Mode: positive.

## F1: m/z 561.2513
strong (>30%): 561.251 [C24H42NaO13+ (precursor)]
medium (5-30%): 103.076 [C5H11O2+]
weak (<5%): 85.066 [C5H9O+] 87.045 [C4H7O2+] 89.060 [C4H9O2+] 123.093 129.093 [C7H13O2+] 133.086 147.103 [C7H15O3+] 327.146 [C16H23O7+] 473.199
ID: Ion C24H42NaO13+, likely [M+Na]+ of C24H42O13; structure open. Another ion of the same compound would help confirm this. Confidence 0.71. It comes off at 210 s.

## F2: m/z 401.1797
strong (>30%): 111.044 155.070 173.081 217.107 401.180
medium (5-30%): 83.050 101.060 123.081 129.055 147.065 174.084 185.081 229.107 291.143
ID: Reads as magnesium adduct ion (MgC13H33N2O8S+). Confidence 0.63. It comes off at 212 s.

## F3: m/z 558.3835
strong (>30%): 87.045 [C4H7O2+] 103.076 [C5H11O2+] 129.091 [C7H13O2+] 147.101 [C7H15O3+] 558.384 [C26H56NO11+ (precursor)]
medium (5-30%): 85.065 [C5H9O+] 89.060 [C4H9O2+] 104.079 117.091 [C6H13O2+] 133.086 155.070 173.081 [C8H13O4+] 173.117 [C9H17O3+] 217.107 [C10H17O5+]
ID: Ion C26H56NO11+, likely [M+NH4]+ of C26H52O11; structure open. This scan alone may not settle the call. Confidence 0.80. It comes off at 212 s.
Candidates, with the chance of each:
  COCCOCCOCCOCCOCCOCCOCCOCCOCCCCC(=O)OC(C)(C)C as [M+NH4]+ (in silico) (0.06)
  CCCNCCOCCOCCOCCOCCOCCOCCOCCOCCOCCOCCOC as [M+H]+ (0.05)
  not listed (0.89)

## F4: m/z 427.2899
strong (>30%): 89.060 [C4H9O2+] 103.076 [C5H11O2+]
medium (5-30%): 87.081 [C5H11O+] 104.079 107.071 [C4H11O3+] 117.091 [C6H13O2+] 131.107 [C7H15O2+] 133.086 147.101 [C7H15O3+] 149.071 193.097 219.076 251.102
weak (<5%): 175.133 [C9H19O3+]
ID: Tentatively CCCOCCOCCOCCOCCOCCOCCOCCOCCOC or a related isomer (C20H42O9, [M+H]+). Likely class: Organooxygen compounds. Confidence 0.51. It comes off at 212 s.
Candidates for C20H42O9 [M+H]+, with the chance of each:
  CCCOCCOCCOCCOCCOCCOCCOCCOCCOC (0.16)
  COCCOCCOCCOCCOCCOCCOCCOCCOC(C)C (0.04)
  not listed (0.80)

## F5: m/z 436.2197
strong (>30%): 103.076 [C5H11O2+] 111.044 [C6H7O2+] 155.070 173.081 [C8H13O4+] 185.081 [C9H13O4+] 217.107 [C10H17O5+] 401.180 [C19H29O9+ (loss of H2O + NH3)]
medium (5-30%): 83.050 [C5H7O+] 89.060 [C4H9O2+] 129.055 [C6H9O3+] 133.086 147.101 [C7H15O3+] 402.183 419.191 [C19H31O10+ (loss of NH3)]
ID: Ion C19H34NO10+, likely [M+NH4]+ of C19H30O10; structure open. Confidence 0.87. It comes off at 213 s.

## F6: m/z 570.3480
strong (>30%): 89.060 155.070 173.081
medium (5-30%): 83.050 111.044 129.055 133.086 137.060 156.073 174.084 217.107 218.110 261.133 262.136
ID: Small ions: 89.060 C4H9O2+. Often a marker: 89.060 (polyethylene glycol unit); isomers are possible. It comes off at 213 s.

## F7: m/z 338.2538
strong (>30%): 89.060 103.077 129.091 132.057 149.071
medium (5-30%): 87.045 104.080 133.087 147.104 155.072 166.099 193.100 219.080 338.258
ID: Tentative formulas, best first: C16H36NO6+ (score 0.43, explains 68%). Small ions: 103.077 C5H11O2+, 89.060 C4H9O2+, 87.045 C4H7O2+. Often a marker: 89.060 (polyethylene glycol unit); isomers are possible. It comes off at 213 s.

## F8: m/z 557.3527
strong (>30%): 87.045 [C4H7O2+] 103.076 [C5H11O2+]
medium (5-30%): 85.065 [C5H9O+] 89.060 [C4H9O2+] 104.079 117.091 [C6H13O2+] 129.091 [C7H13O2+] 133.086 147.101 [C7H15O3+] 173.117 [C9H17O3+]
ID: [M+H]+ of C26H52O12; best candidate, uncertain: C=CCOCCOCCOCCOCCOCCOCCOCCOCCOCCOCCOCCOC. Confidence 0.61. It comes off at 214 s.
Candidates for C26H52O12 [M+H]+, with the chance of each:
  C=CCOCCOCCOCCOCCOCCOCCOCCOCCOCCOCCOCCOC (0.61)
  COCCOCCOCCOCCOCCOCCOCCOCCOCCOCCOC1CCCCO1 (0.06)
  C=COCCCOCCOCCOCCOCCOCCOCCOCCOCCOCCOCCOC (0.03)
  not listed (0.30)

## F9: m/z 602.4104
strong (>30%): 87.045 [C4H7O2+] 89.060 [C4H9O2+] 103.076 [C5H11O2+] 147.101 [C7H15O3+] 602.410 [C28H60NO12+ (precursor)]
medium (5-30%): 85.065 [C5H9O+] 117.091 [C6H13O2+] 129.091 [C7H13O2+] 133.086 155.070 173.083 173.120 217.111 261.138
ID: Tentative composition C28H60NO12+. Confidence 0.60. It comes off at 215 s.
Candidates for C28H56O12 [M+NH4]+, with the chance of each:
  C=CCOCCOCCOCCOCCOCCOCCOCCOCCOCCOCCOCCOC(C)C (0.11)
  not listed (0.89)

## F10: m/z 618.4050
strong (>30%): 87.045 [C4H7O2+] 103.076 [C5H11O2+] 129.091 [C7H13O2+] 147.101 [C7H15O3+]
medium (5-30%): 85.065 [C5H9O+] 89.060 [C4H9O2+] 104.079 117.091 [C6H13O2+] 133.086 173.117 [C9H17O3+] 177.112 [C8H17O4+] 618.405 [C28H60NO13+ (precursor)]
ID: [M+NH4]+ of C28H56O13; best candidate, uncertain: C=CCOCCOCCOCCOCCOCCOCCOCCOCCOCCOCCOCCOCCOC. Likely class: Organooxygen compounds. Confidence 0.58. It comes off at 216 s.
Candidates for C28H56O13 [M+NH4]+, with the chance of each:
  C=CCOCCOCCOCCOCCOCCOCCOCCOCCOCCOCCOCCOCCOC (0.58)
  COCCOCCOCCOCCOCCOCCOCCOCCOCCOCCOCCOC1CCCCO1 (0.05)
  C=COCCCOCCOCCOCCOCCOCCOCCOCCOCCOCCOCCOCCOC (0.03)
  not listed (0.34)

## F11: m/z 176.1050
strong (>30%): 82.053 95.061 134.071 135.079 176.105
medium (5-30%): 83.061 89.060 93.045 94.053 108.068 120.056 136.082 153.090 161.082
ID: Small ions: 89.060 C4H9O2+, 83.061 C4H7N2+. It comes off at 217 s.

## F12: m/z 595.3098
strong (>30%): 595.309 [C26H52KO12+ (precursor)]
weak (<5%): 87.045 [C4H7O2+] 89.061 [C4H9O2+] 103.077 [C5H11O2+] 123.093 149.072 [C8H14K+] 167.119 [C9H20K+] 255.138 299.260 [C18H35O3+] 465.012
ID: Ion C26H52KO12+, likely [M+K]+ of C26H52O12; structure open. Another ion of the same compound would help confirm this. Confidence 0.84. It comes off at 217 s.

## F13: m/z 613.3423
strong (>30%): 89.060 [C4H9O2+] 155.070 173.081 [C8H13O4+]
medium (5-30%): 83.050 [C5H7O+] 87.045 [C4H7O2+] 111.044 [C6H7O2+] 129.055 [C6H9O3+] 133.086 137.060 [C8H9O2+] 156.073 199.096 [C10H15O4+] 217.107 [C10H17O5+] 261.133 [C12H21O6+] 305.159 [C14H25O7+]
ID: Tentative composition C28H53O14+. Confidence 0.90. It comes off at 218 s.

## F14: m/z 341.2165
strong (>30%): 89.060 [C4H9O2+] 103.076 [C5H11O2+] 133.086
medium (5-30%): 104.079 147.101 [C7H15O3+ (loss of C8H18O5)] 177.112 [C8H17O4+ (loss of C7H16O4)]
weak (<5%): 87.045 [C4H7O2+] 90.063 134.089
ID: Tentatively COCCOCCOCCOCCOCCOCCOCCO or a related isomer (C15H32O8, [M+H]+). Likely class: Organooxygen compounds. Confidence 0.52. It comes off at 219 s.
Candidates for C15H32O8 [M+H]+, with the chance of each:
  COCCOCCOCCOCCOCCOCCOCCO (0.50)
  not listed (0.50)

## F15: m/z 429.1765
strong (>30%): 89.060 103.076 [C5H11O2+] 107.070 [C4H11O3+] 149.071 [C8H9N2O+] 193.097 [C10H13N2O2+] 219.076 [C11H11N2O3+]
medium (5-30%): 133.086 147.101 [C7H15O3+] 150.075 220.079 255.133 [C12H19N2O4+ (loss of C9H6N2O2)] 281.113 [C13H17N2O5+ (loss of C8H8N2O)] 323.113 [C17H15N4O3+ (loss of C4H10O3)] 429.176 [C21H25N4O6+ (precursor)]
ID: Tentative composition C21H25N4O6+. Confidence 0.56. It comes off at 221 s.
Candidates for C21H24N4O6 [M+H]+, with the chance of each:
  Cc1ccc(NC(=O)Nc2ccc(C)c(NC(=O)OCCOCCO)c2)cc1N=C=O (in silico) (0.14)
  not listed (0.86)

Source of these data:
Species: Homo sapiens
Acquired on: Q Exactive
Preparation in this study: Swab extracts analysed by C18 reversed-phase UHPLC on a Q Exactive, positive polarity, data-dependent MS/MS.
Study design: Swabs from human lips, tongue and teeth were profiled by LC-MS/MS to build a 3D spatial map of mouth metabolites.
Method: C18 RP-UHPLC, Q Exactive, positive mode
Material: mouth swab
Dataset: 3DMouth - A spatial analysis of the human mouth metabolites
